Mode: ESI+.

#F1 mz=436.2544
(201.112) 100 C10H17O4+; (129.055) 61; (147.065) 48 C6H11O4+; (111.044) 47 C6H7O2+; (101.060) 25 C5H9O2+; (183.102) 16 C10H15O3+; (329.160) 11; (401.218) 5 C20H33O8+; (83.049) 5 C5H7O+; (311.149) 3
[M+NH4]+ of C20H34O9; best candidate, uncertain: (AA-BD)2 linear, O=C(O)CCCCC(=O)OCCCCOC(=O)CCCCC(=O)OCCCCO. Class: Hydroxy acids and derivatives. Confidence 0.63. Observed at 486 s.
Ranked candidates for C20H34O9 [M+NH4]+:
  (AA-BD)2 linear, O=C(O)CCCCC(=O)OCCCCOC(=O)CCCCC(=O)OCCCCO, p=0.63
  something else, p=0.37

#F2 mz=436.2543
(201.112) 100 C10H17O4+; (129.055) 58; (111.044) 45 C6H7O2+; (147.065) 44 C6H11O4+; (101.060) 24 C5H9O2+; (183.102) 16 C10H15O3+; (329.160) 11; (401.217) 5 C20H33O8+; (83.049) 5 C5H7O+
[M+NH4]+ of C20H34O9; best candidate, uncertain: (AA-BD)2 linear, O=C(O)CCCCC(=O)OCCCCOC(=O)CCCCC(=O)OCCCCO. Class: Hydroxy acids and derivatives. Confidence 0.63. Observed at 476 s.
Ranked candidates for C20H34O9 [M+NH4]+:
  (AA-BD)2 linear, O=C(O)CCCCC(=O)OCCCCOC(=O)CCCCC(=O)OCCCCO, p=0.63
  something else, p=0.37

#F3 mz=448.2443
(150.055) 100 C8H8NO2+; (106.065) 16 C7H8N+; (132.044) 11 C8H6NO+; (305.113) 9 C15H17N2O5+; (287.103) 9 C15H15N2O4+; (269.092) 5; (243.113) 3
Ion formula probably C23H34N3O6+. Confidence 0.62. Observed at 469 s.
Ranked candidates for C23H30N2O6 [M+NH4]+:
  O=C(Nc1ccc(Cc2ccc(NC(=O)OCCCCO)cc2)cc1)OCCCCO, p=0.14
  something else, p=0.86

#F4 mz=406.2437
(111.044) 100 C6H7O2+; (187.096) 67 C9H15O4+; (155.070) 66 C8H11O3+; (215.128) 64 C11H19O4+; (143.070) 63 C7H11O3+; (161.081) 62 C7H13O4+; (173.081) 62 C8H13O4+; (188.100) 59; (129.055) 58; (388.207) 55
Ion C19H36NO8+, likely [M+NH4]+ of C19H32O8; structure open. This scan alone may not settle the call. Confidence 0.91. Observed at 490 s.

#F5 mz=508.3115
(201.112) 100 C10H17O4+ (*C(=O)CCCCC(=O)OCCCCO); (111.044) 68 C6H7O2+; (129.055) 65; (101.060) 29 C5H9O2+; (147.065) 23 C6H11O4+; (183.102) 18 C10H15O3+; (329.159) 15; (401.217) 9; (83.049) 6 C5H7O+; (311.149) 4
[M+NH4]+ of C24H42O10, probably O=C(CCCCC(=O)OCCCCOC(=O)CCCCC(=O)OCCCCO)OCCCCO. Class: Carboxylic acids and derivatives. Confidence 0.78. Observed at 491 s.
Ranked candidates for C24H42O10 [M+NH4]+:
  O=C(CCCCC(=O)OCCCCOC(=O)CCCCC(=O)OCCCCO)OCCCCO, p=0.78
  something else, p=0.22

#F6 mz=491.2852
(201.112) 100 C10H17O4+ (*C(=O)CCCCC(=O)OCCCCO); (111.044) 82 C6H7O2+; (129.055) 74; (101.060) 39 C5H9O2+; (147.065) 26 C6H11O4+; (183.102) 20 C10H15O3+; (83.049) 8 C5H7O+; (329.160) 6 C16H25O7+; (401.217) 3; (311.149) 3
[M+H]+ of C24H42O10, probably O=C(CCCCC(=O)OCCCCOC(=O)CCCCC(=O)OCCCCO)OCCCCO. Class: Carboxylic acids and derivatives. Confidence 0.72. Observed at 491 s.
Ranked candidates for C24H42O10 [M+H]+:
  O=C(CCCCC(=O)OCCCCOC(=O)CCCCC(=O)OCCCCO)OCCCCO, p=0.72
  something else, p=0.28

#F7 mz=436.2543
(201.112) 100 C10H17O4+; (129.055) 62; (111.044) 54 C6H7O2+; (147.065) 37 C6H11O4+; (101.060) 25 C5H9O2+; (183.102) 15 C10H15O3+; (329.160) 11; (401.217) 5 C20H33O8+; (83.049) 5 C5H7O+; (311.149) 3
[M+NH4]+ of C20H34O9; best candidate, uncertain: (AA-BD)2 linear, O=C(O)CCCCC(=O)OCCCCOC(=O)CCCCC(=O)OCCCCO. Class: Hydroxy acids and derivatives. Confidence 0.63. Observed at 470 s.
Ranked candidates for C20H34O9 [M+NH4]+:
  (AA-BD)2 linear, O=C(O)CCCCC(=O)OCCCCOC(=O)CCCCC(=O)OCCCCO, p=0.63
  something else, p=0.37

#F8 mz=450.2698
(187.097) 100 C9H15O4+; (155.070) 88 C8H11O3+; (150.055) 67 C8H8NO2+; (433.208) 58; (173.081) 58 C8H13O4+; (111.044) 53 C6H7O2+; (151.059) 45; (215.128) 33 C11H19O4+; (129.055) 27; (143.070) 27 C7H11O3+
Composition C21H40NO9+; not identified further. This scan alone may not settle the call. Confidence 0.95. Observed at 473 s.

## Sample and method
Source given for the study: environmental samples
MS platform: Q Exactive
Study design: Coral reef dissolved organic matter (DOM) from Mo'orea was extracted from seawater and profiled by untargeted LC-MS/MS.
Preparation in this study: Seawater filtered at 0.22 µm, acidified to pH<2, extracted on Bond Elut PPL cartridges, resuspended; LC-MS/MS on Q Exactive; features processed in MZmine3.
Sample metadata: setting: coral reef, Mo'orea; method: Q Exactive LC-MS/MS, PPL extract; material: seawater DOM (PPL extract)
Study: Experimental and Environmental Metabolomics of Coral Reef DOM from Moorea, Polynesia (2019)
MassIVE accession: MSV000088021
